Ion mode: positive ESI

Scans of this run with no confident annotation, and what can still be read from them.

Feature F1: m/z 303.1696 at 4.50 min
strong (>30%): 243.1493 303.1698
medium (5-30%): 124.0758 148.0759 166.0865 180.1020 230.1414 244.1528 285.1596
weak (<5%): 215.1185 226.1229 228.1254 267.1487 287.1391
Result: Neutral losses: C2H4O2 to 243.1493. Tentatively CCC1=C(C)C(=O)NC1=Cc1[nH]c(C)c(CCC(=O)O)c1C or a related isomer (C17H22N2O3, [M+H]+). Estimated probability 0.52.
Structure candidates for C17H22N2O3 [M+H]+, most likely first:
- CCC1=C(C)C(=O)NC1=Cc1[nH]c(C)c(CCC(=O)O)c1C, p=0.29
- CCC1=C(CC)C(=Cc2[nH]cc(CCC(=O)O)c2C)NC1=O, p=0.05
- CCC1=C(C)C(=O)NC1=Cc1cc(C)c(CCCC(=O)O)[nH]1, p=0.04
- none of these, p=0.62

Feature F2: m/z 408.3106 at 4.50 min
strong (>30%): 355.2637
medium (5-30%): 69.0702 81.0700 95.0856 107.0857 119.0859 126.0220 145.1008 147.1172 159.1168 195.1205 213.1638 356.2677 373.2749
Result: Neutral losses: H2O + NH3 to 373.2749. Tentatively 7alpha-hydroxy-3-oxo-5beta-cholan-24-oate, CC(CCC(=O)O)C1CCC2C3C(O)CC4CC(=O)CCC4(C)C3CCC12C or a related isomer (C24H38O4, [M+NH4]+). Estimated probability 0.67.
Structure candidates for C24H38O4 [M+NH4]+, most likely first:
- Apocholic acid, CC(CCC(=O)O)C1CCC2=C3CCC4CC(O)CCC4(C)C3CC(O)C21C, p=0.30
- 7alpha-hydroxy-3-oxo-5beta-cholan-24-oate, CC(CCC(=O)O)C1CCC2C3C(O)CC4CC(=O)CCC4(C)C3CCC12C, p=0.12
- none of these, p=0.58

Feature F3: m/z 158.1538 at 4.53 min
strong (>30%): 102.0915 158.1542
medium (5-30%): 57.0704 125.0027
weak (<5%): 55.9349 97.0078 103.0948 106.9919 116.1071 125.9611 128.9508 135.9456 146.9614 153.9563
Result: Neutral losses: C4H8 to 102.0915. Likely formula C9H19NO ([M+H]+, ion C9H20NO+). Estimated probability 0.88.
Structure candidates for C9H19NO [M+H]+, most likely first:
- 3-methyl-N-(2-methylpropyl)butanamide, CC(C)CNC(=O)CC(C)C, p=0.06
- N-(2-methylpropyl)pentanamide, CCCCC(=O)NCC(C)C, p=0.06
- N,N-dibutylformamide, CCCCN(C=O)CCCC, p=0.05
- none of these, p=0.83

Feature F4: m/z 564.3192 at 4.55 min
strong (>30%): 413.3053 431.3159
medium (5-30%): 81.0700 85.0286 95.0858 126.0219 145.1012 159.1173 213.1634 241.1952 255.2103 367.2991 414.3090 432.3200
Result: Likely formula C27H46O9S ([M+NH4]+, ion C27H50NO9S+).

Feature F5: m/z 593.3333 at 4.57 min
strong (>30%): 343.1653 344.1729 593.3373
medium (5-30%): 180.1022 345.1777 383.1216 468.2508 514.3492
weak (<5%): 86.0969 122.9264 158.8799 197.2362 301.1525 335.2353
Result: Likely formula C33H44N4O6 ([M+H]+, ion C33H45N4O6+). Estimated probability 0.71.
Structure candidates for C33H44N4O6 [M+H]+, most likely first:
- CCC1=C(C)C(Cc2[nH]c(C=C3N=C(CC4NC(=O)C(C)C4CC)C(C)=C3CCC(=O)O)c(CCC(=O)O)c2C)NC1=O (in silico), p=0.16
- none of these, p=0.84

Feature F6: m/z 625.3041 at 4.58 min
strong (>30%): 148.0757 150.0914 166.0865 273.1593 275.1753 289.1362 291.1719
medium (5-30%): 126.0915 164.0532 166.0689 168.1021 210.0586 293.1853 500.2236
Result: Main product ions: 150.0914 C9H12NO+, 148.0757 C9H10NO+. Likely formula C33H44N4O6S ([M+H]+, ion C33H45N4O6S+). Estimated probability 0.76.

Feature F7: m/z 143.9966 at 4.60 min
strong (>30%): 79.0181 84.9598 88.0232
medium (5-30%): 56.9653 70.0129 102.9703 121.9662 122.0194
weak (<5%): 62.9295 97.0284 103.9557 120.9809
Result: Likely inorganic or metal-containing ion. A better scan would help confirm this. Estimated probability 0.78.

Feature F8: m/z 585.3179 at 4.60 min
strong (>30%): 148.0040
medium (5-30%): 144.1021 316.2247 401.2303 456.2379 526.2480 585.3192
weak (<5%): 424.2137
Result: Fragment formulas: 316.2247 C18H31NNaO2+, 144.1021 C7H14NO2+. Ion formula probably C27H50N2NaO8S+. Estimated probability 0.65.
Structure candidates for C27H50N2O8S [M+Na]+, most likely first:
- C[N+](C)(C)CC(CC(=O)[O-])OC(=O)CCCCCCCC=CCCCCCCCC(=O)NCCS(=O)(=O)O (in silico), p=0.15
- none of these, p=0.85

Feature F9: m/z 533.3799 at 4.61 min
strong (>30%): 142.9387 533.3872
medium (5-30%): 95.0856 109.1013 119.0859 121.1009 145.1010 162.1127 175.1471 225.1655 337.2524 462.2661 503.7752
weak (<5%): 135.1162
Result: Low-mass fragments fit 162.1127 C7H16NO3+, 145.1010 C11H13+, 135.1162 C10H15+, 121.1009 C9H13+, 119.0859 C9H11+, 109.1013 C8H13+, 95.0856 C7H11+.

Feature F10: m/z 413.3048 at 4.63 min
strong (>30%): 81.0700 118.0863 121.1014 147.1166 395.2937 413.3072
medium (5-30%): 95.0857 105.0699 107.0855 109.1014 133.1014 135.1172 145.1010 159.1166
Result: Neutral losses: H2O to 395.2937. The ion is C27H41O3+. Likely class: Steroids and steroid derivatives. Estimated probability 0.92.
Structure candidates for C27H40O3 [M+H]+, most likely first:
- Calcipotriol, C=C1C(=CC=C2CCCC3(C)C2CCC3C(C)C=CC(O)C2CC2)CC(O)CC1O, p=0.10
- none of these, p=0.90

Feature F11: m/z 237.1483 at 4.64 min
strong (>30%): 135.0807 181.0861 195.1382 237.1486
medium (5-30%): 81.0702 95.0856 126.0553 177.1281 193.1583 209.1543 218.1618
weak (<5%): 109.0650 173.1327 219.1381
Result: Neutral losses: CO to 209.1543, C2H2O to 195.1382, C4H8 to 181.0861, C2H4O2 to 177.1281. The ion is C14H21O3+. A better scan would help confirm this. Estimated probability 0.97.

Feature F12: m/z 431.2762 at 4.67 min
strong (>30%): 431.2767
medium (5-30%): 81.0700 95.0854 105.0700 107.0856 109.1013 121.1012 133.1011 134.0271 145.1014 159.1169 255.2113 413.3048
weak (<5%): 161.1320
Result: Main product ions: 159.1169 C12H15+, 107.0856 C8H11+, 81.0700 C6H9+. The ion is C24H40NaO5+. Estimated probability 0.99.

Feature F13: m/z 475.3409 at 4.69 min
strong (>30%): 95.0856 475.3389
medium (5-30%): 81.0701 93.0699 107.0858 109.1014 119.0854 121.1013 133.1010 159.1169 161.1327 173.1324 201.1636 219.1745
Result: Low-mass fragments fit 161.1327 C12H17+, 159.1169 C12H15+, 133.1010 C10H13+, 121.1013 C9H13+, 119.0854 C9H11+, 107.0858 C8H11+, 95.0856 C7H11+, 81.0701 C6H9+. Tentative formulas, best first: C29H47O5+, score 0.84.

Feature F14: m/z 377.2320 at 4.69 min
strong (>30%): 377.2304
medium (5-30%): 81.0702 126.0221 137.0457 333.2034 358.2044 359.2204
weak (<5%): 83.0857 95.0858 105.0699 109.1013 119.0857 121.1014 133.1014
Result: Low-mass fragments fit 133.1014 C10H13+, 121.1014 C9H13+, 119.0857 C9H11+, 109.1013 C8H13+, 105.0699 C8H9+, 95.0858 C7H11+, 83.0857 C6H11+, 81.0702 C6H9+.

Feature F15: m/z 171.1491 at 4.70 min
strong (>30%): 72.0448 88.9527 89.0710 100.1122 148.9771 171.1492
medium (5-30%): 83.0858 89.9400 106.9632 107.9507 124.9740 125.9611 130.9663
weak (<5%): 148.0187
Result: Likely formula C9H18N2O ([M+H]+, ion C9H19N2O+).
